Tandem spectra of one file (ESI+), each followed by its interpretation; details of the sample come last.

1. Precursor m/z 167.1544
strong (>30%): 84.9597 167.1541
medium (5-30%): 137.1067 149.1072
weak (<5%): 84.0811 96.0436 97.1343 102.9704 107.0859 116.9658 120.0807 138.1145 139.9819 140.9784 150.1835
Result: Tentative composition C10H19N2+. Another ion of the same compound would help confirm this. RT 139 s.

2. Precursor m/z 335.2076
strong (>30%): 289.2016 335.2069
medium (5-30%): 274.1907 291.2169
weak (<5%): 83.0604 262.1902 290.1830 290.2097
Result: Mass differences fit CH2O2 to 289.2016. Formula candidates: C17H27N4O3+ (87% of fragment height). Top candidate: [M+H]+ of C17H26N4O3. Assuming C17H27N4O3+: fragment formulas: 291.2169 C16H27N4O+, 289.2016 C16H25N4O+, 274.1907 C16H24N3O+, 262.1902 C15H24N3O+, 83.0604 C4H7N2+. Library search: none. RT 140 s.

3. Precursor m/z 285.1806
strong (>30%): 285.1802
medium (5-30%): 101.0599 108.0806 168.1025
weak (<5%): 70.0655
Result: Tentative composition C14H25N2O4+. Another ion of the same compound would help confirm this. RT 141 s.
Assigned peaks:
285.1802 C14H25N2O4+ precursor
168.1025 C9H14NO2+ loss of C5H11NO2
108.0806 C7H10N+ loss of C7H15NO4
101.0599 C5H9O2+ loss of C9H16N2O2
70.0655 C4H8N+

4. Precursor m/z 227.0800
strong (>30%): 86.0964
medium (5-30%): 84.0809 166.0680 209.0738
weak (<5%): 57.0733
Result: Fragments with one fitting formula: 86.0964 C5H12N+, 84.0809 C5H10N+. Formula: undetermined. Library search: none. RT 142 s.

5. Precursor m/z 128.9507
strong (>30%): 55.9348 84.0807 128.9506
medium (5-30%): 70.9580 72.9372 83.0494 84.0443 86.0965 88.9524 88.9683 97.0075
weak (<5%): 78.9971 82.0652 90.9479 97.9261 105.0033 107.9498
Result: Reads as inorganic or metal-containing ion. RT 142 s.

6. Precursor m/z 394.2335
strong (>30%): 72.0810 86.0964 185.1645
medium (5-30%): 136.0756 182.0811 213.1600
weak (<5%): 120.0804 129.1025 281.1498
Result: Tentatively Leu-Val-Tyr, CC(C)CC(N)C(=O)NC(C(=O)NC(Cc1ccc(O)cc1)C(=O)O)C(C)C or a related isomer (C20H31N3O5, [M+H]+). RT 143 s.
Candidates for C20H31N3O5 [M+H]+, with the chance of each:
Leu-Val-Tyr, CC(C)CC(N)C(=O)NC(C(=O)NC(Cc1ccc(O)cc1)C(=O)O)C(C)C 0.41
Ile-Val-Tyr, CCC(C)C(N)C(=O)NC(C(=O)NC(Cc1ccc(O)cc1)C(=O)O)C(C)C 0.12
something else 0.47
Assigned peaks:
213.1600 C11H21N2O2+ loss of C9H11NO3
185.1645 C10H21N2O+
182.0811 C9H12NO3+
136.0756 C8H10NO+
86.0964 C5H12N+
72.0810 C4H10N+

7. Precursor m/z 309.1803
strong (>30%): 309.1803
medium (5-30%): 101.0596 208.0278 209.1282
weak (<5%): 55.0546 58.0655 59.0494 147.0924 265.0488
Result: Tentative composition C16H25N2O4+. RT 143 s.
Assigned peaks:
309.1803 C16H25N2O4+ precursor
209.1282 C11H17N2O2+ loss of C5H8O2
147.0924 C9H11N2+ loss of C7H14O4
101.0596 C5H9O2+
59.0494 C3H7O+
58.0655 C3H8N+
55.0546 C4H7+

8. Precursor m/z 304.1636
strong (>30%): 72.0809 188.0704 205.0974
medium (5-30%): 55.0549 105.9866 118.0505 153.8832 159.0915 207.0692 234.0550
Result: Likely Val-trp, CC(C)C(N)C(=O)NC(Cc1c[nH]c2ccccc12)C(=O)O or a close isomer (C16H21N3O3, [M+H]+). Likely class: Carboxylic acids and derivatives. RT 144 s.
Candidates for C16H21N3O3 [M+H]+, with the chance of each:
Val-trp, CC(C)C(N)C(=O)NC(Cc1c[nH]c2ccccc12)C(=O)O 0.86
something else 0.14
Assigned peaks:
205.0974 C11H13N2O2+ loss of C5H9NO
188.0704 C11H10NO2+ loss of C5H12N2O
159.0915 C10H11N2+ loss of C6H11NO3
118.0505 C4H8NO3+ loss of C12H14N2
72.0809 C4H10N+
55.0549 C4H7+

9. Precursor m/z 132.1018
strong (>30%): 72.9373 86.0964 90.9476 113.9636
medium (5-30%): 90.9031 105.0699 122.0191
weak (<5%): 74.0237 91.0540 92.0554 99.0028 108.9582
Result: Likely formula C6H13NO2 ([M+H]+, ion C6H14NO2+). Some main peaks are unassigned, so the spectrum may be mixed. RT 144 s.

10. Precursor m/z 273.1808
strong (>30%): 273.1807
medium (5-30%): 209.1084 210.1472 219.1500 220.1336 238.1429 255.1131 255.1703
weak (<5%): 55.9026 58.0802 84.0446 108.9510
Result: Tentative composition C13H25N2O4+. RT 146 s.
Assigned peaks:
273.1807 C13H25N2O4+ precursor
255.1703 C13H23N2O3+ loss of H2O
238.1429 C13H20NO3+ loss of H2O + NH3
220.1336 C13H18NO2+ loss of 2 H2O + NH3
219.1500 C13H19N2O+ loss of 3 H2O
84.0446 C4H6NO+ loss of C9H19NO3

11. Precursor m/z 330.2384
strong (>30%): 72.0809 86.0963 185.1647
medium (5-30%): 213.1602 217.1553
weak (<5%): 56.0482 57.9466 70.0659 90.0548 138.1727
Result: Likely formula C16H31N3O4 ([M+H]+, ion C16H32N3O4+). RT 147 s.
Candidates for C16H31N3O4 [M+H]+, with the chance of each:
Leu-Val-Val, CC(C)CC(N)C(=O)NC(C(=O)NC(C(=O)O)C(C)C)C(C)C 0.11
Ile-Val-Val, CCC(C)C(N)C(=O)NC(C(=O)NC(C(=O)O)C(C)C)C(C)C 0.05
Val-Ile-Val, CCC(C)C(NC(=O)C(N)C(C)C)C(=O)NC(C(=O)O)C(C)C 0.05
Val-Leu-Val, CC(C)CC(NC(=O)C(N)C(C)C)C(=O)NC(C(=O)O)C(C)C 0.03
something else 0.76
Assigned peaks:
217.1553 C10H21N2O3+ loss of C6H11NO
213.1602 C11H21N2O2+ loss of C5H11NO2
185.1647 C10H21N2O+ loss of C6H11NO3
90.0548 C3H8NO2+
86.0963 C5H12N+
72.0809 C4H10N+
70.0659 C4H8N+

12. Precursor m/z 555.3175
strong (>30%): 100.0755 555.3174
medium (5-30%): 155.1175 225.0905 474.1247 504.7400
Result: Tentative composition C30H43N4O6+. This scan alone may not settle the call. RT 149 s.
Assigned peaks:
555.3174 C30H43N4O6+ precursor
225.0905 C15H13O2+
155.1175 C8H15N2O+
100.0755 C5H10NO+

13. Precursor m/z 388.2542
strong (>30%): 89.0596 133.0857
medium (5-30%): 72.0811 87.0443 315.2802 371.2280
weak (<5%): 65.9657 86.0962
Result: Likely Octaethylene glycol, OCCOCCOCCOCCOCCOCCOCCOCCO (C16H34O9, [M+NH4]+). Likely class: Organooxygen compounds. RT 150 s.
Candidates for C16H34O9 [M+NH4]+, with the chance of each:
Octaethylene glycol, OCCOCCOCCOCCOCCOCCOCCOCCO 0.89
something else 0.11
Assigned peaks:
371.2280 C16H35O9+ loss of NH3
133.0857 C6H13O3+ (*CCOCCOCCO)
89.0596 C4H9O2+ (*CCOCCO)
87.0443 C4H7O2+

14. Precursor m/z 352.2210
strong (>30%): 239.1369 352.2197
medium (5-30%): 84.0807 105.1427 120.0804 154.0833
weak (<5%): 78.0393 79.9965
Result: Tentative composition C16H31N3NaO4+. RT 154 s.
Assigned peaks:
352.2197 C16H31N3NaO4+ precursor
239.1369 C10H20N2NaO3+ loss of C6H11NO
154.0833 C6H13NNaO2+ loss of C10H18N2O2
120.0804 C8H10N+
84.0807 C5H10N+

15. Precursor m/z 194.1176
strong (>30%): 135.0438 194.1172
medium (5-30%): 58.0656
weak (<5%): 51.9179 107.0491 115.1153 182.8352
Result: Likely formula C11H16NO2 ([M]+, ion C11H16NO2+). RT 154 s.
Candidates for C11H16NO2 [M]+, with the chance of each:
(4-carboxyphenyl)methyl-trimethylazanium, C[N+](C)(C)Cc1ccc(C(=O)O)cc1 0.50
(3-carboxyphenyl)methyl-trimethylazanium, C[N+](C)(C)Cc1cccc(C(=O)O)c1 0.06
something else 0.44
Assigned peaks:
194.1172 C11H16NO2+ precursor
135.0438 C8H7O2+ loss of C3H9N
58.0656 C3H8N+ loss of C8H8O2

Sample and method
Source: Mus musculus
MS platform: Q Exactive
Preparation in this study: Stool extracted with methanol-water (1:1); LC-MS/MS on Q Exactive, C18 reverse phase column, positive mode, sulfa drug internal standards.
Strain: C57BL/6N
Latitude and longitude as deposited: 42.06 N, 87.67 W
Treatment: BBS (control)
Sleep: sleep deprivation
Extract: methanol-water (1:1)
Material: stool
Time: surgery
Method: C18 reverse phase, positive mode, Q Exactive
Data set: ONR Primary - Stool
Repository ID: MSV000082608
